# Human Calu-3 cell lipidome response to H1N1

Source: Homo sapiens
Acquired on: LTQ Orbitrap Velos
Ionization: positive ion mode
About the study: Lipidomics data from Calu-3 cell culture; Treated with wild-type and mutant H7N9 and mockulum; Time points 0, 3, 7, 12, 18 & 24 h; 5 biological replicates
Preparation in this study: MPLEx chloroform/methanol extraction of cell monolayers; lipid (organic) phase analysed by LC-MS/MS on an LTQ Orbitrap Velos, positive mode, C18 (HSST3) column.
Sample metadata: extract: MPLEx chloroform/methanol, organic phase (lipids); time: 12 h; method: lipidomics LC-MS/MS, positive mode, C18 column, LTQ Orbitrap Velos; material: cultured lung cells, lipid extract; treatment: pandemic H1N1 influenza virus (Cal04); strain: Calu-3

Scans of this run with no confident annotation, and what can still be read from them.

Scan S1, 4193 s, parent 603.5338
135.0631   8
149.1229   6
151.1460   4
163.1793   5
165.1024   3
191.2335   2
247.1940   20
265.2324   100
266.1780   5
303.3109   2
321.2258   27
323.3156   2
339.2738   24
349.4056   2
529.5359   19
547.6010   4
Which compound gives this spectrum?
Best ion formula, uncertain: C39H71O4+.

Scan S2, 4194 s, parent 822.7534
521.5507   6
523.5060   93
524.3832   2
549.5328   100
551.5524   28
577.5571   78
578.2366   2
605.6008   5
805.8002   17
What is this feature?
Ion formula C51H100NO6+; adduct and structure open. Likely class: Glycerolipids. A better scan would help confirm this.
Peaks:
523.5060 = C34H67O3+
577.5571 = C38H73O3+

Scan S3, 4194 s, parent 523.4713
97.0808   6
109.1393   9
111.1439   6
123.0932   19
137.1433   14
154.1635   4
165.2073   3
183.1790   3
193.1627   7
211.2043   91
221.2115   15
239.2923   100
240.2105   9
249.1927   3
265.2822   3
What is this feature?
Ion formula C33H63O4+; adduct and structure open. A better scan would help confirm this.

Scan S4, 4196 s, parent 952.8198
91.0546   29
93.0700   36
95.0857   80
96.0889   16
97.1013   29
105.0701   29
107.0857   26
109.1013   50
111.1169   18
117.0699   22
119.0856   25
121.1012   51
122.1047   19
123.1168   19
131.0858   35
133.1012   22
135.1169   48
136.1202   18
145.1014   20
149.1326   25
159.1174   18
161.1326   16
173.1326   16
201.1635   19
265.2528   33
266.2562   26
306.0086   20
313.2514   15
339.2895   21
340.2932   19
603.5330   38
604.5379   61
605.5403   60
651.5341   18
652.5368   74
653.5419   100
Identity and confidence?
Best ion formula, uncertain: C61H108NO6+. The selected precursor is its M+2 isotope peak.

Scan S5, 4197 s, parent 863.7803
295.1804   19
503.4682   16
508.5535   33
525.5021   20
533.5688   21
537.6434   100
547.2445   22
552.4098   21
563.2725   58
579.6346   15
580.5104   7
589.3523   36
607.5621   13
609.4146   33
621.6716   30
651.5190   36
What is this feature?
Best ion formula, uncertain: C53H103N2O6+. Another ion of the same compound would help confirm this.

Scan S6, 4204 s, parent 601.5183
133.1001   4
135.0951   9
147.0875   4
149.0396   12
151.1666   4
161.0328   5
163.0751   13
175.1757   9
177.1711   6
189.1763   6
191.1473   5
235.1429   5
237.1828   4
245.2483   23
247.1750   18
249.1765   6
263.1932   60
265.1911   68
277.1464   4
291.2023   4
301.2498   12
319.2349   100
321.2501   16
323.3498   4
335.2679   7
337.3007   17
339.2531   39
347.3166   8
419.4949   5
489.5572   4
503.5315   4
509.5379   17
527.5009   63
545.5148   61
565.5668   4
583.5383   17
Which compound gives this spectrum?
Best ion formula, uncertain: C39H69O4+. A better scan would help confirm this.

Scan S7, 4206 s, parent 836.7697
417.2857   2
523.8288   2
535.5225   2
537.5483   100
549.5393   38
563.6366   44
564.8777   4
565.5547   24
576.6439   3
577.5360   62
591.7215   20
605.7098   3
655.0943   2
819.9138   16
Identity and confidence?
Best ion formula, uncertain: C52H102NO6+.
Peaks:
565.5547 = C37H73O3+

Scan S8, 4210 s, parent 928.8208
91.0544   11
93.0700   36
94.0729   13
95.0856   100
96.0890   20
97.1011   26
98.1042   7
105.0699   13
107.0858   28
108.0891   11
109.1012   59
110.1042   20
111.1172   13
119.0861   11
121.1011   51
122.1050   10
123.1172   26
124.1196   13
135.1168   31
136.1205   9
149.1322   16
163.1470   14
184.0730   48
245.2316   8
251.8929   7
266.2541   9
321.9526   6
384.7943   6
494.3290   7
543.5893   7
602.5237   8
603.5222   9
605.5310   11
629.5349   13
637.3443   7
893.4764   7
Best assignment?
Low-mass fragments fit 149.1322 C11H17+, 135.1168 C10H15+, 123.1172 C9H15+, 121.1011 C9H13+, 119.0861 C9H11+, 111.1172 C8H15+, 109.1012 C8H13+, 107.0858 C8H11+, 105.0699 C8H9+, 97.1011 C7H13+, 95.0856 C7H11+, 93.0700 C7H9+, 91.0544 C7H7+.

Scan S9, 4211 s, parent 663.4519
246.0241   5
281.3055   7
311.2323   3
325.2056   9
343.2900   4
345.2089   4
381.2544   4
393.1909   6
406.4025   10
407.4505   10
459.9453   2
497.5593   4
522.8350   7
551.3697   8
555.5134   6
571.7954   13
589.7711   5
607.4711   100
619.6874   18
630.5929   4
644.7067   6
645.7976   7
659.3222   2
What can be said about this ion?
Ion formula C42H64O4P+; adduct and structure open. A better scan would help confirm this.

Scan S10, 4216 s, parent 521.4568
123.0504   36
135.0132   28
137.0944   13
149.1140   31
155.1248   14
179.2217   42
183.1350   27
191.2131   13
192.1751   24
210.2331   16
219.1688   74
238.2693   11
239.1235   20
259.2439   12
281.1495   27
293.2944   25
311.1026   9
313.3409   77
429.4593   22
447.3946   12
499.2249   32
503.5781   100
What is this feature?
Ion formula C33H61O4+; adduct and structure open. A better scan would help confirm this.

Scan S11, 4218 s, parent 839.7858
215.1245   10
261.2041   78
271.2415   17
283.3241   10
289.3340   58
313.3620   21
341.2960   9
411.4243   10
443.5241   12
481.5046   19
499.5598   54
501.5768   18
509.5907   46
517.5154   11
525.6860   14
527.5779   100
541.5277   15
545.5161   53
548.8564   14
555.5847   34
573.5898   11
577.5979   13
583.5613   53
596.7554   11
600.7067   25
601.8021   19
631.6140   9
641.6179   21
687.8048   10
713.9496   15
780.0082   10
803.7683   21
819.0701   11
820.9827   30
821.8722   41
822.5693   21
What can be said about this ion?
Best ion formula, uncertain: C51H103N2O6+. Another ion of the same compound would help confirm this.

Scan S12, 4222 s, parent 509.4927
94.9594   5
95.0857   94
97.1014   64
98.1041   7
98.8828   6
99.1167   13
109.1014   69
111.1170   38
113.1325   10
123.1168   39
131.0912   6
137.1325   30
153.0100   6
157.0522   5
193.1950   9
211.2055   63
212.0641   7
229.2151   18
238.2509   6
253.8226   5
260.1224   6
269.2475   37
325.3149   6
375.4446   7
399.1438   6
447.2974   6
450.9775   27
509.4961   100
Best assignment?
Best ion formula, uncertain: C33H65O3+. A better scan would help confirm this.
Peaks:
95.0857 = C7H11+
97.1014 = C7H13+
99.1167 = C7H15+
109.1014 = C8H13+
111.1170 = C8H15+
113.1325 = C8H17+
123.1168 = C9H15+
137.1325 = C10H17+
193.1950 = C14H25+
211.2055 = C14H27O+
229.2151 = C14H29O2+
269.2475 = C17H33O2+
509.4961 = C33H65O3+ (precursor)

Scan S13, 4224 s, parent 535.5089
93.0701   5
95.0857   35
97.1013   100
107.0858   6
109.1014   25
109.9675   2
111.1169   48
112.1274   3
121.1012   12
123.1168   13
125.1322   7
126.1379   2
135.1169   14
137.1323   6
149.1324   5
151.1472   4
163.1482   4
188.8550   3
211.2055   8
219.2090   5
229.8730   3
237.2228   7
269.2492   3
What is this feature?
Best ion formula, uncertain: C35H67O3+.
Peaks:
93.0701 = C7H9+
95.0857 = C7H11+
97.1013 = C7H13+
107.0858 = C8H11+
109.1014 = C8H13+
111.1169 = C8H15+
121.1012 = C9H13+
123.1168 = C9H15+
125.1322 = C9H17+
135.1169 = C10H15+
137.1323 = C10H17+
149.1324 = C11H17+
151.1472 = C11H19+
211.2055 = C14H27O+
237.2228 = C16H29O+

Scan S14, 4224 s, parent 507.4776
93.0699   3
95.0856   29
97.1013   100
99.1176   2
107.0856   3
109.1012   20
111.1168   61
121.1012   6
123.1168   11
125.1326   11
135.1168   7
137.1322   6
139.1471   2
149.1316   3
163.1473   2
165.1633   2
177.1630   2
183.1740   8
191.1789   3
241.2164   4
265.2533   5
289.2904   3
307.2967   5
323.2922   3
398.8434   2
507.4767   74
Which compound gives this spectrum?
Ranked ion formulas (unconfirmed): C33H63O3+ 0.84. Under C33H63O3+: assigned ions: 265.2533 C18H33O+, 183.1740 C12H23O+, 137.1322 C10H17+, 135.1168 C10H15+, 125.1326 C9H17+, 123.1168 C9H15+, 121.1012 C9H13+, 111.1168 C8H15+, 109.1012 C8H13+, 97.1013 C7H13+, 95.0856 C7H11+.

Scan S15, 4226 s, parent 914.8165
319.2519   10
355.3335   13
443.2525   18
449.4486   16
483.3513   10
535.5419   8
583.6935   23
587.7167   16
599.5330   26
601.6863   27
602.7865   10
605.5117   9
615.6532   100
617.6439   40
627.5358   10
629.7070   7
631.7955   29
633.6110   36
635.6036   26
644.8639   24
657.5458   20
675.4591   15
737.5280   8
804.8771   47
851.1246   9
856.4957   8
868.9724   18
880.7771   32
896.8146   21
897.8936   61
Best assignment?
Best ion formula, uncertain: C58H108NO6+.

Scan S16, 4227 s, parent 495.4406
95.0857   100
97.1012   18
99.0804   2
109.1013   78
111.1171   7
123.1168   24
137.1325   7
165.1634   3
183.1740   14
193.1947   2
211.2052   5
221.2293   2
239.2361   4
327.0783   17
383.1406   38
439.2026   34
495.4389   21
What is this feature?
Best ion formula, uncertain: C31H59O4+.
Peaks:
95.0857 = C7H11+
97.1012 = C7H13+
109.1013 = C8H13+
111.1171 = C8H15+
123.1168 = C9H15+
137.1325 = C10H17+
183.1740 = C12H23O+
211.2052 = C14H27O+
239.2361 = C16H31O+
495.4389 = C31H59O4+ (precursor)
